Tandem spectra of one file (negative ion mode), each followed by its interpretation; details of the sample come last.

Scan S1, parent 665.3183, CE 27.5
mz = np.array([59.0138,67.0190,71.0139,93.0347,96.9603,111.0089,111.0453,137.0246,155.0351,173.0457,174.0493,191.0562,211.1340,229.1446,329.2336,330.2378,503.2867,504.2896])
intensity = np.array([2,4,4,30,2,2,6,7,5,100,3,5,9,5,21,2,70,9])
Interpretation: Best ion formula, uncertain: C34H49O13-.
Peaks:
- 503.2867 C25H43O10- (loss of C9H6O3)
- 329.2336 C18H33O5-
- 229.1446 C12H21O4-
- 211.1340 C12H19O3-
- 191.0562 C7H11O6-
- 173.0457 C7H9O5-
- 155.0351 C7H7O4-
- 137.0246 C7H5O3-
- 111.0453 C6H7O2-
- 93.0347 C6H5O-
- 71.0139 C3H3O2-
- 67.0190 C4H3O-

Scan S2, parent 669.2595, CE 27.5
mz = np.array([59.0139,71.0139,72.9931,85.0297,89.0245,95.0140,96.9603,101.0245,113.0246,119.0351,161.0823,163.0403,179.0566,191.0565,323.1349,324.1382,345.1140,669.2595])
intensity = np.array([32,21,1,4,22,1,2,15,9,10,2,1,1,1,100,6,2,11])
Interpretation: Small ions: 119.0351 C4H7O4-, 113.0246 C5H5O3-, 101.0245 C4H5O3-, 89.0245 C3H5O3-, 71.0139 C3H3O2-, 59.0139 C2H3O2-. Possible markers: 89.0245 (lactate).

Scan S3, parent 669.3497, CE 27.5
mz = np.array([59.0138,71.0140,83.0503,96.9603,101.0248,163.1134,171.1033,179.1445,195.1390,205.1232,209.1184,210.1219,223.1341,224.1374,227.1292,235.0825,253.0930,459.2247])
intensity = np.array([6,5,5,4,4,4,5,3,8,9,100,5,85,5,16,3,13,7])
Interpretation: Best ion formula, uncertain: C34H53O13-.
Peaks:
- 459.2247 C22H35O10-
- 253.0930 C9H17O8-
- 227.1292 C12H19O4-
- 223.1341 C13H19O3-
- 209.1184 C12H17O3-
- 205.1232 C13H17O2-
- 195.1390 C12H19O2-
- 171.1033 C9H15O3-
- 101.0248 C4H5O3-
- 83.0503 C5H7O-
- 71.0140 C3H3O2-
- 59.0138 C2H3O2-

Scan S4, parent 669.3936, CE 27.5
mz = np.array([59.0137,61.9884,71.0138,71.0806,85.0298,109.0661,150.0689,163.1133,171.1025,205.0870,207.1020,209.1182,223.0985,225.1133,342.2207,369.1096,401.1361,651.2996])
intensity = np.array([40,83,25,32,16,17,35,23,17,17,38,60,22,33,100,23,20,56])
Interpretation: Small ions: 163.1133 C11H15O-, 109.0661 C7H9O-, 85.0298 C4H5O2-, 71.0138 C3H3O2-, 59.0137 C2H3O2-.

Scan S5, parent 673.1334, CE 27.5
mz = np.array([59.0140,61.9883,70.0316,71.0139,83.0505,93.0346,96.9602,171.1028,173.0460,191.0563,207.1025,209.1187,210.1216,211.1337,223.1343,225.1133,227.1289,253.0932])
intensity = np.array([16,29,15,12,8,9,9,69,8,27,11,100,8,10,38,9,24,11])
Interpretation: Tentative formulas, best first: C21H29N4O21- (score 0.11, explains 89%). Small ions: 173.0460 C7H9O5-, 171.1028 C9H15O3-, 93.0346 C6H5O-, 83.0505 C5H7O-, 71.0139 C3H3O2-, 59.0140 C2H3O2-.

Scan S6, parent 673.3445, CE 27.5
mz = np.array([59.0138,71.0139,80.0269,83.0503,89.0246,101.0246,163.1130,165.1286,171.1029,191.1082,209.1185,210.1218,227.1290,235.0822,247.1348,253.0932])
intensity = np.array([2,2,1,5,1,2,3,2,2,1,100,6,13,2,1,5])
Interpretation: Best ion formula, uncertain: C33H53O14-.
Peaks:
- 253.0932 C9H17O8-
- 227.1290 C12H19O4-
- 209.1185 C12H17O3-
- 83.0503 C5H7O-

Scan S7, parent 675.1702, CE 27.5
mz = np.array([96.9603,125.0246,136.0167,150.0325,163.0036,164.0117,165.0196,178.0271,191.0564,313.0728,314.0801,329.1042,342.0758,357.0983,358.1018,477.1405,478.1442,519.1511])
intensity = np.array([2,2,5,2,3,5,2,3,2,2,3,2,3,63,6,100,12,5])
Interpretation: Best ion formula, uncertain: C29H36ClO16-.
Peaks:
- 357.0983 C19H17O7-

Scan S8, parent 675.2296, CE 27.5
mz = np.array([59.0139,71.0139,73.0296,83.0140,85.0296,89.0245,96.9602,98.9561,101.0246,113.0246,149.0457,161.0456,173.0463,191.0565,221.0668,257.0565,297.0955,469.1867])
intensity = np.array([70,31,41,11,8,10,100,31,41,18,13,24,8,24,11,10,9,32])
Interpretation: Best ion formula, uncertain: C33H39O15-.
Peaks:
- 469.1867 C26H29O8-
- 221.0668 C8H13O7-
- 191.0565 C7H11O6-
- 173.0463 C7H9O5-
- 161.0456 C6H9O5-
- 149.0457 C5H9O5-
- 113.0246 C5H5O3-
- 101.0246 C4H5O3-
- 89.0245 C3H5O3-
- 85.0296 C4H5O2-
- 83.0140 C4H3O2-
- 73.0296 C3H5O2-
- 71.0139 C3H3O2-
- 59.0139 C2H3O2-

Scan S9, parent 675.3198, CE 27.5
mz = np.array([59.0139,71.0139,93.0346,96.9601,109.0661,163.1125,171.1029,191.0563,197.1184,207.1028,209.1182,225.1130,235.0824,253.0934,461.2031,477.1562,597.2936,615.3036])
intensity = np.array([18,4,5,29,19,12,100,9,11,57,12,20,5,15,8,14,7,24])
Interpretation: Small ions: 171.1029 C9H15O3-, 109.0661 C7H9O-, 59.0139 C2H3O2-.

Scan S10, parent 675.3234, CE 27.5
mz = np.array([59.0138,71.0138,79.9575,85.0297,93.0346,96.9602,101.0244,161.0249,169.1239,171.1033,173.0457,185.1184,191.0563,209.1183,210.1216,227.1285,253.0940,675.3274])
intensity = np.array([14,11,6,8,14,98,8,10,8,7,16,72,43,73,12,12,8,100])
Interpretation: Ion C32H51O15-, likely [M-H]- of C32H52O15; structure open.
Peaks:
- 675.3274 C32H51O15- precursor
- 253.0940 C9H17O8-
- 227.1285 C12H19O4-
- 209.1183 C12H17O3-
- 191.0563 C7H11O6-
- 185.1184 C10H17O3-
- 173.0457 C7H9O5-
- 171.1033 C9H15O3-
- 169.1239 C10H17O2-
- 161.0249 C9H5O3-
- 101.0244 C4H5O3-
- 93.0346 C6H5O-
- 85.0297 C4H5O2-
- 71.0138 C3H3O2-
- 59.0138 C2H3O2-

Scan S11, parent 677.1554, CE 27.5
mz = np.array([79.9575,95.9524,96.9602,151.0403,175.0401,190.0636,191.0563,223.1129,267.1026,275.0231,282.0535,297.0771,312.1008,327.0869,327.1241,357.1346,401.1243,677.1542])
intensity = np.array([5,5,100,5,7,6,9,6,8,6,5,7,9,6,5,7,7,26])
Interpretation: Tentative formulas, best first: C31H33O15S- (score 0.11, explains 96%).

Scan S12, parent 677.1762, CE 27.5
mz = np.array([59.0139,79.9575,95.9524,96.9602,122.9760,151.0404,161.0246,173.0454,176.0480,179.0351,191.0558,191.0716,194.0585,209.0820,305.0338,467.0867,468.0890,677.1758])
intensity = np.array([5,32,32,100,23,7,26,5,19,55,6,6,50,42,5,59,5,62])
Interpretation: Best ion formula, uncertain: C28H37O17S-.
Peaks:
- 677.1758 C28H37O17S- precursor
- 467.0867 C17H23O13S-
- 305.0338 C11H13O8S-
- 209.0820 C11H13O4-
- 194.0585 C10H10O4-•
- 191.0716 C11H11O3-
- 191.0558 C7H11O6-
- 179.0351 C9H7O4-
- 176.0480 C10H8O3-•
- 173.0454 C7H9O5-
- 161.0246 C9H5O3-
- 151.0404 C8H7O3-
- 122.9760 C2H3O4S-
- 96.9602 HO4S-
- 59.0139 C2H3O2-

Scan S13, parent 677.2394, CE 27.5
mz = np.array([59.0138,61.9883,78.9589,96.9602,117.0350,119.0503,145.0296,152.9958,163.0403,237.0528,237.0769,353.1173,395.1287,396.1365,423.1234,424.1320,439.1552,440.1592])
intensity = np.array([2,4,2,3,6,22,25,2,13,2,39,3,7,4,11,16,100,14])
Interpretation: Best ion formula, uncertain: C40H37O10-.
Peaks:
- 439.1552 C28H23O5-
- 424.1320 C27H20O5-•
- 395.1287 C26H19O4-
- 237.0769 C12H13O5-
- 163.0403 C9H7O3-
- 145.0296 C9H5O2-
- 119.0503 C8H7O-
- 117.0350 C8H5O-

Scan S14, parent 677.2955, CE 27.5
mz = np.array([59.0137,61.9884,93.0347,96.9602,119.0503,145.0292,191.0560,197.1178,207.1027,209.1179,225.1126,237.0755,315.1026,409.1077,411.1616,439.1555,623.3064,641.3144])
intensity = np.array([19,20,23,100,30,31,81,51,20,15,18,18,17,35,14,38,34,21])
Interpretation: Small ions: 93.0347 C6H5O-, 59.0137 C2H3O2-. Possible markers: 93.0347 (phenolate).

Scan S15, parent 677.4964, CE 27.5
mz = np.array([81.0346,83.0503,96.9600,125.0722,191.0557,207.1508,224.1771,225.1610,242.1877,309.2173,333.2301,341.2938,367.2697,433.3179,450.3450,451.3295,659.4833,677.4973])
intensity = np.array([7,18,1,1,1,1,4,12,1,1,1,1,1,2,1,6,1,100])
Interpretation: Best ion formula, uncertain: C36H65N6O6-.
Peaks:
- 677.4973 C36H65N6O6- precursor
- 451.3295 C24H43N4O4-
- 450.3450 C24H44N5O3-
- 341.2938 C18H37N4O2-
- 242.1877 C12H24N3O2-
- 225.1610 C12H21N2O2-
- 224.1771 C12H22N3O-
- 207.1508 C12H19N2O-
- 191.0557 C7H11O6-
- 125.0722 C6H9N2O-
- 83.0503 C5H7O-
- 81.0346 C5H5O-

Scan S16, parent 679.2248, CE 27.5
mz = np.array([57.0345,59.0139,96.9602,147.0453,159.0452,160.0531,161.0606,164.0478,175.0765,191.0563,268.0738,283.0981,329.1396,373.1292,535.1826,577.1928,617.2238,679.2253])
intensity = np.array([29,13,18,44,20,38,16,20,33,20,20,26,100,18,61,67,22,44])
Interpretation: Best ion formula, uncertain: C32H39O16-.
Peaks:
- 679.2253 C32H39O16- precursor
- 617.2238 C31H37O13- (loss of CH2O3)
- 577.1928 C28H33O13- (loss of C4H6O3)
- 535.1826 C26H31O12- (loss of C6H8O4)
- 373.1292 C20H21O7-
- 329.1396 C19H21O5-
- 283.0981 C17H15O4-
- 268.0738 C16H12O4-•
- 191.0563 C7H11O6-
- 175.0765 C11H11O2-
- 164.0478 C9H8O3-•
- 161.0606 C10H9O2-
- 160.0531 C10H8O2-•
- 159.0452 C10H7O2-
- 147.0453 C9H7O2-
- 59.0139 C2H3O2-
- 57.0345 C3H5O-

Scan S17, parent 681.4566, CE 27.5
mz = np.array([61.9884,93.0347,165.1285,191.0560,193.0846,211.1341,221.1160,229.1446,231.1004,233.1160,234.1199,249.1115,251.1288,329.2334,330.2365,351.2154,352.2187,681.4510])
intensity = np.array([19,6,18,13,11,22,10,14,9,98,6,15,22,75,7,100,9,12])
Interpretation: Small ions: 165.1285 C11H17O-, 93.0347 C6H5O-.

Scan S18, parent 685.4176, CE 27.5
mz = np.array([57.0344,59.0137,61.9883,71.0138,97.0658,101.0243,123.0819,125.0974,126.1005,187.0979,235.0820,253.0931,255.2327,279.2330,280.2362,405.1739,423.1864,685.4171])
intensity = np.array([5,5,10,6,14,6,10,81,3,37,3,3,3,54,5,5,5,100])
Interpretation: Best ion formula, uncertain: C36H61O12-.
Peaks:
- 685.4171 C36H61O12- precursor
- 279.2330 C18H31O2-
- 187.0979 C9H15O4-
- 125.0974 C8H13O-
- 123.0819 C8H11O-
- 101.0243 C4H5O3-
- 97.0658 C6H9O-
- 71.0138 C3H3O2-
- 59.0137 C2H3O2-
- 57.0344 C3H5O-

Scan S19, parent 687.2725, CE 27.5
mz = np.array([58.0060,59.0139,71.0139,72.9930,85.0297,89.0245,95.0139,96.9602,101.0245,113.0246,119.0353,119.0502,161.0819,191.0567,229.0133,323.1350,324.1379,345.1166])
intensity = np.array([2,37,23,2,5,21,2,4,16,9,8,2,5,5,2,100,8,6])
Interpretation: Best ion formula, uncertain: C28H47O19-.
Chance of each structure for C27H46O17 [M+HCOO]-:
- OCC1OC(OC2CC(C3OC4CC(O)CC(O)C4CC3OC3OC(CO)C(O)C(O)C3O)CC(O)C2O)C(O)C(O)C1O: 0.06
- OCC1OC(OC2CC(O)C3CC(OC4OC(CO)C(O)C(O)C4O)C(C4CC(O)C(O)C(O)C4)OC3C2)C(O)C(O)C1O: 0.05
- OCC1OC(OC2CC3CC(OC4OC(CO)C(O)C(O)C4O)C(C4CC(O)C(O)C(O)C4)OC3CC2O)C(O)C(O)C1O: 0.04
- not listed: 0.85
Peaks:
- 323.1350 C13H23O9-
- 191.0567 C7H11O6-
- 161.0819 C7H13O4-
- 119.0353 C4H7O4-
- 113.0246 C5H5O3-
- 101.0245 C4H5O3-
- 89.0245 C3H5O3-
- 85.0297 C4H5O2-
- 71.0139 C3H3O2-
- 59.0139 C2H3O2-

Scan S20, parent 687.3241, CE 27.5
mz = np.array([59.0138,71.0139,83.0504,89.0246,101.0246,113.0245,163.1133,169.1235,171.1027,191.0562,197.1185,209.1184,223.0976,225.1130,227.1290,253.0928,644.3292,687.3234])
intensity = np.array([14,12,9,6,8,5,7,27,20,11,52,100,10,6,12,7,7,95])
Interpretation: Ion C33H51O15-, likely [M-H]- of C33H52O15; structure open.
Peaks:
- 687.3234 C33H51O15- precursor
- 253.0928 C9H17O8-
- 227.1290 C12H19O4-
- 225.1130 C12H17O4-
- 223.0976 C12H15O4-
- 209.1184 C12H17O3-
- 197.1185 C11H17O3-
- 191.0562 C7H11O6-
- 171.1027 C9H15O3-
- 169.1235 C10H17O2-
- 163.1133 C11H15O-
- 113.0245 C5H5O3-
- 101.0246 C4H5O3-
- 89.0246 C3H5O3-
- 83.0504 C5H7O-
- 71.0139 C3H3O2-
- 59.0138 C2H3O2-

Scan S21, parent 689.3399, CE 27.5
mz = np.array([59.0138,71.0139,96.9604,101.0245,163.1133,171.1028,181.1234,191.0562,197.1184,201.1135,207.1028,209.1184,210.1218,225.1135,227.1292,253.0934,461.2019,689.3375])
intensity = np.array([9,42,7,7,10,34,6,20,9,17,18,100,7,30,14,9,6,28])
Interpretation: Best ion formula, uncertain: C33H53O15-.
Peaks:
- 689.3375 C33H53O15- precursor
- 253.0934 C9H17O8-
- 227.1292 C12H19O4-
- 225.1135 C12H17O4-
- 209.1184 C12H17O3-
- 207.1028 C12H15O3-
- 201.1135 C10H17O4-
- 197.1184 C11H17O3-
- 191.0562 C7H11O6-
- 181.1234 C11H17O2-
- 171.1028 C9H15O3-
- 163.1133 C11H15O-
- 101.0245 C4H5O3-
- 71.0139 C3H3O2-
- 59.0138 C2H3O2-

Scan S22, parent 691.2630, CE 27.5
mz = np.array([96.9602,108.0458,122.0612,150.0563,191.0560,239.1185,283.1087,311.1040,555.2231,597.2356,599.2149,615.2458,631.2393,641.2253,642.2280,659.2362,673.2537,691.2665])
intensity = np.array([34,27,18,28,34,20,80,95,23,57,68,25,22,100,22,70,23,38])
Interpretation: Neutral losses: H2O to 673.2537. Small ions: 122.0612 C7H8NO-, 108.0458 C6H6NO-.

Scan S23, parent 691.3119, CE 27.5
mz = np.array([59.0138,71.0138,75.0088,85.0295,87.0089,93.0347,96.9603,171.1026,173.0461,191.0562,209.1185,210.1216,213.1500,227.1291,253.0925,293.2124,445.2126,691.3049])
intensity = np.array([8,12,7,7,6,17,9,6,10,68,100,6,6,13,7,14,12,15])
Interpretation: Small ions: 173.0461 C7H9O5-, 171.1026 C9H15O3-, 93.0347 C6H5O-, 87.0089 C3H3O3-, 85.0295 C4H5O2-, 75.0088 C2H3O3-, 71.0138 C3H3O2-, 59.0138 C2H3O2-. Possible markers: 93.0347 (phenolate).

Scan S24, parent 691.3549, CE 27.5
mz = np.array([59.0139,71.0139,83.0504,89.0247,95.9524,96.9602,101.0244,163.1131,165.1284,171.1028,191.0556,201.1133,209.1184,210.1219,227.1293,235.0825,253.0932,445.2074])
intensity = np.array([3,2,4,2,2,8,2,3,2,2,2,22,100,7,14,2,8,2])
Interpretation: Best ion formula, uncertain: C33H55O15-.
Peaks:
- 253.0932 C9H17O8-
- 227.1293 C12H19O4-
- 209.1184 C12H17O3-
- 201.1133 C10H17O4-

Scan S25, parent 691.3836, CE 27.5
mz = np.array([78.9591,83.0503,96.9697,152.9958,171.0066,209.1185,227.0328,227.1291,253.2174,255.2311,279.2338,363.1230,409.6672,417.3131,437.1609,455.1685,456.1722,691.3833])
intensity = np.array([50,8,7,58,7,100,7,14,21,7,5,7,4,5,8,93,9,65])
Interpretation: Best ion formula, uncertain: C34H60O12P-.
Peaks:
- 691.3833 C34H60O12P- precursor
- 455.1685 C18H32O11P-
- 363.1230 C15H24O8P-
- 279.2338 C18H31O2-
- 253.2174 C16H29O2-
- 227.1291 C12H19O4-
- 227.0328 C6H12O7P-
- 209.1185 C12H17O3-
- 171.0066 C3H8O6P-
- 152.9958 C3H6O5P-
- 96.9697 H2O4P-
- 83.0503 C5H7O-
- 78.9591 O3P-

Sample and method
Species named by the depositors: Juncus setchuensis
Instrument: Q Exactive
Dataset: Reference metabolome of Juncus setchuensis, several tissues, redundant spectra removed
